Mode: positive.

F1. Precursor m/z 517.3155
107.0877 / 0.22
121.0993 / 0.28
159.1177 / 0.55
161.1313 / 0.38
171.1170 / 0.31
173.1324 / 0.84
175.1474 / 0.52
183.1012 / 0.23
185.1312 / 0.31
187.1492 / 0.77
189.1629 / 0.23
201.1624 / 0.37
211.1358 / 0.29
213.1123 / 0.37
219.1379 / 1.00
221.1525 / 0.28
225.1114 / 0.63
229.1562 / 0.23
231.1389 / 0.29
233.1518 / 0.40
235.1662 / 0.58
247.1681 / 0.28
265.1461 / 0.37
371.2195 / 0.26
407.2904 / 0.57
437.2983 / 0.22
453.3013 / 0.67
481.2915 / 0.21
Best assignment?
The ion is C30H45O7+. A better scan would help confirm this. RT 5.1 min.

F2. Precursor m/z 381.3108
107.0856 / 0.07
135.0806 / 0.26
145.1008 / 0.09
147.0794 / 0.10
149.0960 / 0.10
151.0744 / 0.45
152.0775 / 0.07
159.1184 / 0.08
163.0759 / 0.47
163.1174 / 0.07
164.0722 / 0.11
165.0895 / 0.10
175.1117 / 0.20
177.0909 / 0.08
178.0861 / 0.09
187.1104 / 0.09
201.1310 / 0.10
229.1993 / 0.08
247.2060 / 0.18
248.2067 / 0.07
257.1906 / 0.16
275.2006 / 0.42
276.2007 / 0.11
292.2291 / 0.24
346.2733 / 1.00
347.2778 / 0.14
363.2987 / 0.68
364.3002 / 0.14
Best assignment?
Ion formula probably C22H41N2O3+. Estimated probability 0.55. RT 5.1 min.
Annotated peaks: m/z 346.2733 C22H36NO2+ loss of H2O + NH3 | m/z 247.2060 C17H27O+ | m/z 178.0861 C10H12NO2+ | m/z 177.0909 C11H13O2+ | m/z 175.1117 C12H15O+ | m/z 163.0759 C10H11O2+ | m/z 151.0744 C9H11O2+ | m/z 149.0960 C10H13O+ | m/z 147.0794 C10H11O+ | m/z 145.1008 C11H13+ | m/z 135.0806 C9H11O+ | m/z 107.0856 C8H11+

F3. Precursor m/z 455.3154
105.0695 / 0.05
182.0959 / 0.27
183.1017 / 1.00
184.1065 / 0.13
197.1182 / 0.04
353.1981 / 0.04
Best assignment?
Ion formula probably C29H43O4+. Another ion of the same compound would help confirm this. Estimated probability 0.86. RT 5.2 min.
Annotated peaks: m/z 183.1017 C10H15O3+ | m/z 105.0695 C8H9+

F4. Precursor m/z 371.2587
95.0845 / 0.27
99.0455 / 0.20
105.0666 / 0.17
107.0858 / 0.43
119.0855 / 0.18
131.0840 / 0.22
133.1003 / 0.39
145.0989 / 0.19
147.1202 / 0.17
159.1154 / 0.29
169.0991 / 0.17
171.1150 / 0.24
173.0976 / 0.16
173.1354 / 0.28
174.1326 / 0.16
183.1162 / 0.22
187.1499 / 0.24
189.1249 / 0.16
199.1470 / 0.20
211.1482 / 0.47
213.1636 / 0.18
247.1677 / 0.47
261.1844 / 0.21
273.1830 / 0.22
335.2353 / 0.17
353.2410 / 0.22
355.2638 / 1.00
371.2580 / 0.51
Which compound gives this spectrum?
The ion is C24H35O3+. RT 5.2 min.

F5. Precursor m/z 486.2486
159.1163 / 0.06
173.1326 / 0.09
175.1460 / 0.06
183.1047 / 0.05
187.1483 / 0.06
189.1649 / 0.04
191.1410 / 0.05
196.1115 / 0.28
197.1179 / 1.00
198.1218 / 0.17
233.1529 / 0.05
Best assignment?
Small ions: 173.1326 C13H17+, 159.1163 C12H15+. RT 5.2 min.

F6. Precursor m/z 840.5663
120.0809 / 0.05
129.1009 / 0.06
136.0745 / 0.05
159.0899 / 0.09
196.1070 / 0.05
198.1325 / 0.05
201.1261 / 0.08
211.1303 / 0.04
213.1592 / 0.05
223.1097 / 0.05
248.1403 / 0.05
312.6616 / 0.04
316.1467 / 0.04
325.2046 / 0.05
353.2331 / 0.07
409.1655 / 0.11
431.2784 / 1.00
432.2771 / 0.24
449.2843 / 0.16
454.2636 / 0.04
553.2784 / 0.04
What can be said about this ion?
Ion formula probably C48H80NaO10+. The selected precursor is its M+1 isotope peak. Estimated probability 0.86. RT 5.2 min.

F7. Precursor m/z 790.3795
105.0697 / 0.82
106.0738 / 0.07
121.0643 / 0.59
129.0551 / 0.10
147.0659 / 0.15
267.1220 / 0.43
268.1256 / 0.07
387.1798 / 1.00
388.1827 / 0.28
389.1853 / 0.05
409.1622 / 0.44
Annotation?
Ion formula probably C44H56NO12+. Another ion of the same compound would help confirm this. Estimated probability 0.65. RT 5.3 min.
Annotated peaks: m/z 387.1798 C22H27O6+ | m/z 267.1220 C14H19O5+ | m/z 147.0659 C6H11O4+ | m/z 129.0551 C6H9O3+ | m/z 121.0643 C8H9O+ | m/z 105.0697 C8H9+

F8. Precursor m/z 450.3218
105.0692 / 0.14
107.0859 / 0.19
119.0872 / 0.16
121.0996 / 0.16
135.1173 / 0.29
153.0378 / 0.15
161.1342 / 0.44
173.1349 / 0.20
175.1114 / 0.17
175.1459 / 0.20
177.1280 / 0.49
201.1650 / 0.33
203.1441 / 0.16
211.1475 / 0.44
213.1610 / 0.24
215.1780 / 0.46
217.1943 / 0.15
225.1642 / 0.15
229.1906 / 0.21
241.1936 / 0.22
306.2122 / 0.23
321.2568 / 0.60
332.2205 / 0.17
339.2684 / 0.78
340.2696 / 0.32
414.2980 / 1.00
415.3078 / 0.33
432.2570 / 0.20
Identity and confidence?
[M+H]+ of C26H43NO5; best candidate, uncertain: glycodeoxycholic acid, CC(CCC(=O)NCC(=O)O)C1CCC2C3CCC4CC(O)CCC4(C)C3CC(O)C12C. RT 5.4 min.

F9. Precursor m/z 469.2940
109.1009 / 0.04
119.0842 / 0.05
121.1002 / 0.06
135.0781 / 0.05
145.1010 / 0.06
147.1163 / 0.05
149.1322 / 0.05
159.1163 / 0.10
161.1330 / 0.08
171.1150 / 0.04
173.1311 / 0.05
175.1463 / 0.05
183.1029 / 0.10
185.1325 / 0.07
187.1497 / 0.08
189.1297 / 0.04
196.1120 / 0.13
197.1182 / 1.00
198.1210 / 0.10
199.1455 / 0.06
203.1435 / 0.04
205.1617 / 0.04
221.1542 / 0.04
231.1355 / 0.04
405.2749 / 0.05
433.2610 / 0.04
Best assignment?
The ion is C29H41O5+. A better scan would help confirm this. RT 5.5 min.

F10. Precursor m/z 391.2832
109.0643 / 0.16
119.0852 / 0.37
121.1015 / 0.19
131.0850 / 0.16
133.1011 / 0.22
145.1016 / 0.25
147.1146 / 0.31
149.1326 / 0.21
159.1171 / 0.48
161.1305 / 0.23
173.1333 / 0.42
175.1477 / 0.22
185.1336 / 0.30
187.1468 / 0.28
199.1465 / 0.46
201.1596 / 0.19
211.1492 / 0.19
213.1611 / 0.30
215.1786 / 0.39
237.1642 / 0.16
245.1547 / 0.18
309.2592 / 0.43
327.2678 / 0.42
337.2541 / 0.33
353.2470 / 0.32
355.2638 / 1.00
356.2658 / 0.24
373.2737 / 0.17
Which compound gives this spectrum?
The ion is C24H39O4+. RT 5.5 min.

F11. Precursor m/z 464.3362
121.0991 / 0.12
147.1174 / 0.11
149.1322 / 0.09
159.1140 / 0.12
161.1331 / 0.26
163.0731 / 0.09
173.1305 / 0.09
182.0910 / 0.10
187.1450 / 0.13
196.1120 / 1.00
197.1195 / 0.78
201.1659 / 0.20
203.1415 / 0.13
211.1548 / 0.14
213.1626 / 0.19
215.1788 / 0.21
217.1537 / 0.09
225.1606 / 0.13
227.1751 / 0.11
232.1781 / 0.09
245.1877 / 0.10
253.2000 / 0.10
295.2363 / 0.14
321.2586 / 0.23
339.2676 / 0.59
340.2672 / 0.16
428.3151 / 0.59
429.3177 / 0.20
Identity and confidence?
Tentatively Ala-DCA, CC(NC(=O)CCC(C)C1CCC2C3CCC4CC(O)CCC4(C)C3CC(O)C12C)C(=O)O or a related isomer (C27H45NO5, [M+H]+). Estimated probability 0.58. RT 5.6 min.
Annotated peaks: m/z 428.3151 C27H42NO3+ loss of 2 H2O | m/z 339.2676 C24H35O+ | m/z 215.1788 C16H23+ | m/z 213.1626 C16H21+ | m/z 197.1195 C14H15N+• | m/z 196.1120 C14H14N+ | m/z 161.1331 C12H17+ | m/z 149.1322 C11H17+ | m/z 147.1174 C11H15+

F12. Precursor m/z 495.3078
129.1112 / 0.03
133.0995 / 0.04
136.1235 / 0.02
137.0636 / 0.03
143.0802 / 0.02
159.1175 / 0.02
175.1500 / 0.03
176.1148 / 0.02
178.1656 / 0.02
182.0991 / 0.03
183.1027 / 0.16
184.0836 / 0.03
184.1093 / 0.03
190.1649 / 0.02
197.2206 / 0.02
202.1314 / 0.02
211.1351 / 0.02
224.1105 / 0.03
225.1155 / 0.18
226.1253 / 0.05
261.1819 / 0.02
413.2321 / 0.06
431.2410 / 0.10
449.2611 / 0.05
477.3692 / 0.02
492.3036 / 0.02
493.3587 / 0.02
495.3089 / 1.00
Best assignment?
The ion is C29H44NaO5+. Another ion of the same compound would help confirm this. RT 5.6 min.

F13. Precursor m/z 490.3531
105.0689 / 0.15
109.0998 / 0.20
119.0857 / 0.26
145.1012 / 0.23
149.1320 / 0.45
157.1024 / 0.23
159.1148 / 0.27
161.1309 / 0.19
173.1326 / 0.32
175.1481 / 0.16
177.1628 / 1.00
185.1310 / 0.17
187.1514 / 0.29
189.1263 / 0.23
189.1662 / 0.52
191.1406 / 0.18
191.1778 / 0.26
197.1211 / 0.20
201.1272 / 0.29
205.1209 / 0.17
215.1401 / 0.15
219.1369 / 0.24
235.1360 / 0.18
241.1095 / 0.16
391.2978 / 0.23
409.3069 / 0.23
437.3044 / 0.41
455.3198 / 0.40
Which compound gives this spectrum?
Ion formula probably C29H48NO5+. RT 5.6 min.

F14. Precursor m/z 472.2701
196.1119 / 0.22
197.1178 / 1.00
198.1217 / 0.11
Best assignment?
Ion formula probably C27H38NO6+. A better scan would help confirm this. Estimated probability 0.74. RT 5.6 min.
Annotated peaks: m/z 197.1178 C11H17O3+ | m/z 196.1119 C14H14N+

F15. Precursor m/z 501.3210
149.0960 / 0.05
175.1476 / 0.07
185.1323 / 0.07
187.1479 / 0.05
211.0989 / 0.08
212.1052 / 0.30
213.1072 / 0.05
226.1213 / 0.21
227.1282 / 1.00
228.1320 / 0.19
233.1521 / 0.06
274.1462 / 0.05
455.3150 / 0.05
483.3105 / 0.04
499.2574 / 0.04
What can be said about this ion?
Ion C30H45O6+, likely [M+H]+ of C30H44O6; structure open. Estimated probability 0.77. RT 5.6 min.
Annotated peaks: m/z 483.3105 C30H43O5+ loss of H2O | m/z 455.3150 C29H43O4+ loss of CH2O2 | m/z 227.1282 C12H19O4+ | m/z 187.1479 C14H19+ | m/z 185.1323 C14H17+ | m/z 175.1476 C13H19+ | m/z 149.0960 C10H13O+

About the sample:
Source: Mus musculus
Instrument: impact
Run details: health: healthy; extract: methanol-water (1:1); method: C18 RP-UHPLC, Bruker Maxis Impact, positive ESI; material: caecum tissue
Title: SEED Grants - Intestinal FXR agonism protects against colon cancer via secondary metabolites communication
